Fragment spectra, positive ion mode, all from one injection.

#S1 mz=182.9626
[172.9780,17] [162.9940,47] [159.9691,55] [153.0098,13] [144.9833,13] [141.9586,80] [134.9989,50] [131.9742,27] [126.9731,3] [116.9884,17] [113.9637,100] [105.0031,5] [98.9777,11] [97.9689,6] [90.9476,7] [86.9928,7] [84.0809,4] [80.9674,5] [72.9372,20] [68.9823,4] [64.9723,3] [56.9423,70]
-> Reads as inorganic or metal-containing ion. Energy setting: 53.

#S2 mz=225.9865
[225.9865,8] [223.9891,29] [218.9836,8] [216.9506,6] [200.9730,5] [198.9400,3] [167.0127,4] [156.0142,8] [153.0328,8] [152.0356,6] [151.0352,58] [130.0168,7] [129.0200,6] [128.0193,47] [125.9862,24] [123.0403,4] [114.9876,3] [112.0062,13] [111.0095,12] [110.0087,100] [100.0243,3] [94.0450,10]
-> Reads as inorganic or metal-containing ion. This scan alone may not settle the call.

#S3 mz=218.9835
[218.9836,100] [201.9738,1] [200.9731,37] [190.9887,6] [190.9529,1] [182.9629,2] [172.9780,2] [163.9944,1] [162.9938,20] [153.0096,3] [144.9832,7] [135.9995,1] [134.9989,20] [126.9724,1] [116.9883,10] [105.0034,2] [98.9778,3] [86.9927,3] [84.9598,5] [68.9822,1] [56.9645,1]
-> Ion formula probably C7H4N2NaO3S+. The call may need more than this one scan. Energy setting: 53.
Annotated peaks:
  218.9836 C7H4N2NaO3S+ precursor
  190.9887 C6H4N2NaO2S+
  162.9938 C5H4N2NaOS+
  134.9989 C4H4N2NaS+

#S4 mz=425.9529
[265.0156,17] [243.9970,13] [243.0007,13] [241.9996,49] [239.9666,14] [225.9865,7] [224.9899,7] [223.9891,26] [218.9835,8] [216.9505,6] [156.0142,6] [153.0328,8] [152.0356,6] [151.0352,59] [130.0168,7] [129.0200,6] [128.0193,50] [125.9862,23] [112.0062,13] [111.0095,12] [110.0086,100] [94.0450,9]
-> Reads as inorganic or metal-containing ion. This scan alone may not settle the call.

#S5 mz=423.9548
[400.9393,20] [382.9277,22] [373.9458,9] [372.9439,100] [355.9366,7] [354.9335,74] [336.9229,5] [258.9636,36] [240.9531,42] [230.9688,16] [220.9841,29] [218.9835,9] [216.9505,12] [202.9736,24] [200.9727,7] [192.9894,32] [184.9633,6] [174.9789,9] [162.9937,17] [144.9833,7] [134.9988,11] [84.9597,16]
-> Reads as inorganic or metal-containing ion. Energy setting: 53.

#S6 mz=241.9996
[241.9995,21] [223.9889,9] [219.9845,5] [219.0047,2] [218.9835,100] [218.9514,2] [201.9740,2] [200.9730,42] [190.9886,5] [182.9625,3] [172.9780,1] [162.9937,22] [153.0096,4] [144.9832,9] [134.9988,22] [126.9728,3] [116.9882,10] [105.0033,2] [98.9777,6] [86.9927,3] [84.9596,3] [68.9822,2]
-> Reads as inorganic or metal-containing ion. This scan alone may not settle the call. Energy setting: 53.

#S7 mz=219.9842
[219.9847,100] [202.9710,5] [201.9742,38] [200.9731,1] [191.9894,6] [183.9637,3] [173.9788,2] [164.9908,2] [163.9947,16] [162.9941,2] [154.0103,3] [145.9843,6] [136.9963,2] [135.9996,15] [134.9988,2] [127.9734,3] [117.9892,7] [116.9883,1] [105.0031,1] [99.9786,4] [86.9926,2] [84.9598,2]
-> Losses from the precursor: H2O to 201.9742, CO to 191.9894, C2H2O3 to 145.9843. Candidate ion formulas, none certain: C5H6N3O3S2+ (score 0.98, explains 57%). Top candidate: [M+H]+ of C5H5N3O3S2. If C5H6N3O3S2+: fragment formulas: 201.9742 C5H4N3O2S2+, 191.9894 C4H6N3O2S2+, 173.9788 C4H4N3OS2+, 163.9947 C3H6N3OS2+, 145.9843 C3H4N3S2+. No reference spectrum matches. Energy setting: 53.

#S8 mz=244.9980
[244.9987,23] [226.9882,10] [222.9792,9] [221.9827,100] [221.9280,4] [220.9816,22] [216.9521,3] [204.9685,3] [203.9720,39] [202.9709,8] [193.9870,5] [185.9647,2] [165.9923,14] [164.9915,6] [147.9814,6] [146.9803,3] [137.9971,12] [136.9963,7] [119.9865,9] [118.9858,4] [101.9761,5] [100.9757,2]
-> Reads as inorganic or metal-containing ion. Energy setting: 53.

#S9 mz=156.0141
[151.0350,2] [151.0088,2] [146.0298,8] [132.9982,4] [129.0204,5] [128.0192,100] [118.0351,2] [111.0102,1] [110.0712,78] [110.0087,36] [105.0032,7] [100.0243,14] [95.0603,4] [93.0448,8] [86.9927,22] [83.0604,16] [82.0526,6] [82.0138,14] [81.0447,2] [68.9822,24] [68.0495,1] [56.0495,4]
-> Probably not a sample metabolite as such: magnesium adduct ion, MgC4H6NO4+. Energy setting: 53.

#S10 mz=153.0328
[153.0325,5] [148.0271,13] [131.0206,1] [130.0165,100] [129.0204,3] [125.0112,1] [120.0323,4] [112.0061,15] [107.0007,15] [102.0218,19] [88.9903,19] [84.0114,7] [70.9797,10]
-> Probably not a sample metabolite as such: magnesium adduct ion, MgC5H9N2S+. Energy setting: 53.

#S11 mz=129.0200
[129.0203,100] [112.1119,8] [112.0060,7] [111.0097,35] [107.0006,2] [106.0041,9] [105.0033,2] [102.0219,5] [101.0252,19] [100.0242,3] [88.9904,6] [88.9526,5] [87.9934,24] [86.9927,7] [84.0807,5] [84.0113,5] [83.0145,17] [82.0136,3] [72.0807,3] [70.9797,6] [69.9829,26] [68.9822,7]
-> Losses from the precursor: H2O to 111.0097, CO to 101.0252, CH2O2 to 83.0145. No formula scored well. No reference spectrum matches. Energy setting: 53.

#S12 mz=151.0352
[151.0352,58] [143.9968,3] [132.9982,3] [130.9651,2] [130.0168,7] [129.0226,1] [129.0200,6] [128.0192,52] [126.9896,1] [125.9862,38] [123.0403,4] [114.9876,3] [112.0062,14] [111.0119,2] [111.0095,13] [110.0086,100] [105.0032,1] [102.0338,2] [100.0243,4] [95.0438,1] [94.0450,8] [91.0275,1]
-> Probably not a sample metabolite as such: magnesium adduct ion, MgC5H7N2O2+. This scan alone may not settle the call.

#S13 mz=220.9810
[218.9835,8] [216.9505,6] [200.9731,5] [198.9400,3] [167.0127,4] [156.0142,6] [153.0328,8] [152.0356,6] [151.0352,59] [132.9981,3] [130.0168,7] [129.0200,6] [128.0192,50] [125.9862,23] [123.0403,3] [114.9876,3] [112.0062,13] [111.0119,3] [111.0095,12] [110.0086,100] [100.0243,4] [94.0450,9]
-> Reads as inorganic or metal-containing ion. This scan alone may not settle the call.

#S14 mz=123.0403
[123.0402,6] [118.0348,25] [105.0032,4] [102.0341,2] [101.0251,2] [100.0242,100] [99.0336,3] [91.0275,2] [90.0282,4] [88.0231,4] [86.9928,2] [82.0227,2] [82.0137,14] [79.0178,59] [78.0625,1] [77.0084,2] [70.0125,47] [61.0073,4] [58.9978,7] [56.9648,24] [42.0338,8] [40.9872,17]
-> Probably not a sample metabolite as such: magnesium adduct ion, MgC4H7N2O+. This scan alone may not settle the call. Energy setting: 53.

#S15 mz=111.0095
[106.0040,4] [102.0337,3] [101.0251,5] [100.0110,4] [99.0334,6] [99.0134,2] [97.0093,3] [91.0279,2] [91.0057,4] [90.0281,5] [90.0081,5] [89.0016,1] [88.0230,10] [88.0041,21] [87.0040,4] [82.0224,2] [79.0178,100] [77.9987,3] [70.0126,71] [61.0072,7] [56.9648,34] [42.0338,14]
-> Fragments with one fitting formula: 79.0178 C5H3O+. No formula scored well. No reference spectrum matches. Energy setting: 53.

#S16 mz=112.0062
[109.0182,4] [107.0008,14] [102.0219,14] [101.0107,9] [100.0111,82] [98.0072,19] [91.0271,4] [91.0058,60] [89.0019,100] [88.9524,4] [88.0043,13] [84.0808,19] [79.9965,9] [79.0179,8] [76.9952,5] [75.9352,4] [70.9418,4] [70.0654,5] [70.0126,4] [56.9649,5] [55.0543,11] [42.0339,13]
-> No formula scored well. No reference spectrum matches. Energy setting: 53.

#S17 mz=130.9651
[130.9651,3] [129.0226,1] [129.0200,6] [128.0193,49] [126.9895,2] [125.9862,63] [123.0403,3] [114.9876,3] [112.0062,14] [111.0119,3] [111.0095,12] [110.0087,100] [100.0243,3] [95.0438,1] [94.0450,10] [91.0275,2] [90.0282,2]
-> Probably not a sample metabolite as such: calcium adduct ion, CaC2H3O4+. This scan alone may not settle the call.

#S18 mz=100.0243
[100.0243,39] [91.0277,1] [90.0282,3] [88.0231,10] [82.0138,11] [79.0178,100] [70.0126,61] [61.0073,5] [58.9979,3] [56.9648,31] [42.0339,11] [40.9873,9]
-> Losses from the precursor: H2O to 82.0138, CH2O to 70.0126. No formula scored well. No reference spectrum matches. Energy setting: 53.

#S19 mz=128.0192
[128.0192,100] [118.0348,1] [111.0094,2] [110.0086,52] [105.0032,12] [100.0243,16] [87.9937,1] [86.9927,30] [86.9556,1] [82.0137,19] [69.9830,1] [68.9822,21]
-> Probably not a sample metabolite as such: magnesium adduct ion, MgC3H6NO3+. Energy setting: 53.

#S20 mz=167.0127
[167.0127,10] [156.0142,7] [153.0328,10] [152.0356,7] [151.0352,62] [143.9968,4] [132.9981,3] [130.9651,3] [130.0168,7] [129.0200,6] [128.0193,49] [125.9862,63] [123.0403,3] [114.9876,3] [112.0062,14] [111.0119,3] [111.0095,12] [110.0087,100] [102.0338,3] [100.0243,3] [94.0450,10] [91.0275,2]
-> Reads as inorganic or metal-containing ion. This scan alone may not settle the call.

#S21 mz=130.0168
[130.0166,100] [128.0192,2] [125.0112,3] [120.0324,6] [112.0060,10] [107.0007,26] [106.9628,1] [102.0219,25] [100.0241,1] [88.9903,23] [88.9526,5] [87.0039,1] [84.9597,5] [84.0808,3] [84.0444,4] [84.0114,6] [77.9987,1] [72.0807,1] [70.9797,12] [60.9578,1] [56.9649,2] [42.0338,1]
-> Losses from the precursor: H2O to 112.0060, CO to 102.0219, C2H7N to 84.9597, CH2O2 to 84.0114. No formula scored well. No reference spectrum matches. Energy setting: 53.

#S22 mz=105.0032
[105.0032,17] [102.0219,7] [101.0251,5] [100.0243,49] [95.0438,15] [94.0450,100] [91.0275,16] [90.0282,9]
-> Probably not a sample metabolite as such: magnesium adduct ion, MgCH5O4+. This scan alone may not settle the call.
